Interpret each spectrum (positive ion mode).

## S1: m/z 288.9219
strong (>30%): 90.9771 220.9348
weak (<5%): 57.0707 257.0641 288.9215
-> Reads as inorganic or metal-containing ion. Estimated probability 0.65. tR 7.9 min. Energy setting: 40.

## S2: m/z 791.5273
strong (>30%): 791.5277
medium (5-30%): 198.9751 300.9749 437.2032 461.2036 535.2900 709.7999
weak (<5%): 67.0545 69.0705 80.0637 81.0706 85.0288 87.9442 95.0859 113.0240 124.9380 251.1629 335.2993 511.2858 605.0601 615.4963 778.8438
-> Mass differences fit C6H8O6 to 615.4963. By mass alone: 113.0240 C5H5O3+, 95.0859 C7H11+, 85.0288 C4H5O2+, 81.0706 C6H9+, 69.0705 C5H9+, 67.0545 C5H7+. No formula scored well. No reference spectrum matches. tR 7.9 min. Energy setting: 40.

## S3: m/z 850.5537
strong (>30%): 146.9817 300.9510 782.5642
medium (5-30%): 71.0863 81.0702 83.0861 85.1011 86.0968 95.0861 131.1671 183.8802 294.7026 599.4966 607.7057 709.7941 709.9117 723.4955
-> By mass alone: 95.0861 C7H11+, 86.0968 C5H12N+, 85.1011 C6H13+, 83.0861 C6H11+, 81.0702 C6H9+, 71.0863 C5H11+. Possible markers: 86.0968 (leucine or isoleucine immonium). No formula scored well. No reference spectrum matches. tR 7.9 min. Energy setting: 40.

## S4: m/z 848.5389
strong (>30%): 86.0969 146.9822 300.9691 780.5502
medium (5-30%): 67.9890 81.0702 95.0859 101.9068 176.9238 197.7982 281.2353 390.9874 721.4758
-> By mass alone: 95.0859 C7H11+, 86.0969 C5H12N+, 81.0702 C6H9+. Possible markers: 86.0969 (leucine or isoleucine immonium). No formula scored well. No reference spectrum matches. tR 7.9 min. Energy setting: 40.

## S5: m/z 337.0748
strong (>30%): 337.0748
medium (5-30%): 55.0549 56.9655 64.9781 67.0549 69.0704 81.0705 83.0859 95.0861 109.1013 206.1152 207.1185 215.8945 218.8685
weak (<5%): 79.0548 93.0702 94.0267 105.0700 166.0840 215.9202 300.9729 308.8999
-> By mass alone: 109.1013 C8H13+, 105.0700 C8H9+, 95.0861 C7H11+, 93.0702 C7H9+, 83.0859 C6H11+, 81.0705 C6H9+, 79.0548 C6H7+, 69.0704 C5H9+, 67.0549 C5H7+, 55.0549 C4H7+. No formula scored well. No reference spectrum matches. The spectrum may be mixed. tR 7.9 min. Energy setting: 40.

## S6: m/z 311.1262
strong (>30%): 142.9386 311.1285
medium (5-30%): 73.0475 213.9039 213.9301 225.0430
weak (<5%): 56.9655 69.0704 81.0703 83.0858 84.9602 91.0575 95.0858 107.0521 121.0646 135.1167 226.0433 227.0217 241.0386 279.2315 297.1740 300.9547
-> By mass alone: 95.0858 C7H11+, 81.0703 C6H9+. No formula scored well. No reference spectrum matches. The spectrum may be mixed. tR 7.9 min. Energy setting: 40.

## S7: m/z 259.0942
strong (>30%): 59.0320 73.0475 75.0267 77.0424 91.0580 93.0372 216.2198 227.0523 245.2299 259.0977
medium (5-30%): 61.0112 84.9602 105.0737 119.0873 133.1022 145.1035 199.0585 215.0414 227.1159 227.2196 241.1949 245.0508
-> By mass alone: 133.1022 C10H13+. No formula scored well. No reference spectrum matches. The spectrum may be mixed. tR 7.9 min. Energy setting: 40.

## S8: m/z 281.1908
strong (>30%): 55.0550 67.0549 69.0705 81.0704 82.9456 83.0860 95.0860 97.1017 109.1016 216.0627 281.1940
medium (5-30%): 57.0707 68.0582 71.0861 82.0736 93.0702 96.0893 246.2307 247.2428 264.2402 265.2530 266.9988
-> By mass alone: 109.1016 C8H13+, 97.1017 C7H13+, 95.0860 C7H11+, 93.0702 C7H9+, 83.0860 C6H11+, 81.0704 C6H9+, 71.0861 C5H11+, 69.0705 C5H9+, 67.0549 C5H7+, 57.0707 C4H9+, 55.0550 C4H7+. No formula scored well. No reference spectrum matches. The spectrum may be mixed. tR 7.9 min. Energy setting: 40.

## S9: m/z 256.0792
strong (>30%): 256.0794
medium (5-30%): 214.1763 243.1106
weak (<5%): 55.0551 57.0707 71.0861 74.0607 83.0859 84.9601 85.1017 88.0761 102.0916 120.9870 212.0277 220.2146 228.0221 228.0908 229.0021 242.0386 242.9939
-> By mass alone: 102.0916 C5H12NO+, 88.0761 C4H10NO+, 74.0607 C3H8NO+, 71.0861 C5H11+, 57.0707 C4H9+, 55.0551 C4H7+. No formula scored well. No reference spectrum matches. tR 7.9 min. Energy setting: 40.

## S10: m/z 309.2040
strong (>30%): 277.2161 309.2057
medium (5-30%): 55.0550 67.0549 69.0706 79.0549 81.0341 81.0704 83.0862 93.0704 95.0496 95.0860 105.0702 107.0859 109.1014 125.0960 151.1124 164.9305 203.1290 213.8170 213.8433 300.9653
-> Ion formula probably C16H30NaO4+. Likely class: Carboxylic acids and derivatives. A better scan would help confirm this. Estimated probability 0.86. The spectrum may be mixed. tR 7.9 min. Energy setting: 40.
Assigned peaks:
  55.0550 C4H7+
  67.0549 C5H7+
  69.0706 C5H9+
  79.0549 C6H7+
  81.0341 C5H5O+
  81.0704 C6H9+
  83.0862 C6H11+
  93.0704 C7H9+
  95.0496 C6H7O+
  95.0860 C7H11+
  105.0702 C8H9+
  107.0859 C8H11+
  109.1014 C8H13+
  125.0960 C8H13O+
  151.1124 C10H15O+
  203.1290 C10H19O4+
  309.2057 C16H30NaO4+ precursor

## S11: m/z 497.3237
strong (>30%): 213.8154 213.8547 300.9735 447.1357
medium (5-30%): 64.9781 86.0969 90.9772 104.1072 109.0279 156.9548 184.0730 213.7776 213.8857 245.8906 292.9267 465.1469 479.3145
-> Mass differences fit H2O to 479.3145. By mass alone: 104.1072 C5H14NO+, 86.0969 C5H12N+. Possible markers: 104.1072 (choline). No formula scored well. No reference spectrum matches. tR 7.9 min. Energy setting: 40.

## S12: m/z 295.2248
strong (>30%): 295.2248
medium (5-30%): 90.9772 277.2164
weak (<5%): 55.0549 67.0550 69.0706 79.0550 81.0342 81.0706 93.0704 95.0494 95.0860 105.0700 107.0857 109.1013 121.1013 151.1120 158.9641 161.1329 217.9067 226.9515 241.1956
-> By mass alone: 95.0860 C7H11+, 95.0494 C6H7O+, 93.0704 C7H9+, 81.0706 C6H9+, 81.0342 C5H5O+, 79.0550 C6H7+, 69.0706 C5H9+, 67.0550 C5H7+, 55.0549 C4H7+. No formula scored well. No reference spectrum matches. tR 7.9 min. Energy setting: 40.

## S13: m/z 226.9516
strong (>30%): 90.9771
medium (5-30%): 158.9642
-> Likely salt cluster ion: C3HO4F3Na3+. Estimated probability 0.97. tR 7.9 min. Energy setting: 40.

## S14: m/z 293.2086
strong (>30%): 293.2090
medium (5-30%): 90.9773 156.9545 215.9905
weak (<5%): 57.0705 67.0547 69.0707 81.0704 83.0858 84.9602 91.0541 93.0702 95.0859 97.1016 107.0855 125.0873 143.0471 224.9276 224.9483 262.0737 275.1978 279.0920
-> Ion formula probably C16H30NaO3+. Another ion of the same compound would help confirm this. tR 7.9 min. Energy setting: 40.

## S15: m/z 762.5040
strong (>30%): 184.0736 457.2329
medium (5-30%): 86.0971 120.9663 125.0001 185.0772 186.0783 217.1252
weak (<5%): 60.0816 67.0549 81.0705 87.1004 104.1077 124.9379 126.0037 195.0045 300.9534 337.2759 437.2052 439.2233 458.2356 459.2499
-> Ion formula probably C41H74NNaO8P+. Estimated probability 0.57. tR 7.9 min. Energy setting: 40.
Assigned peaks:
  60.0816 C3H10N+
  81.0705 C6H9+
  86.0971 C5H12N+
  457.2329 C21H39NaO7P+

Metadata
Organism: Triticum aestivum
MS platform: Thermo Q Exactive HF-X Orbitrap
Sample metadata: material: grain; strain: Zhengmai 7698; method: positive polarity, C18; extract: 80% methanol; chromatography: Reversed phase; Thermo Hypersil GOLD C18 (100 x 2.1mm, 1.9um); sample source: wheat grains
Project: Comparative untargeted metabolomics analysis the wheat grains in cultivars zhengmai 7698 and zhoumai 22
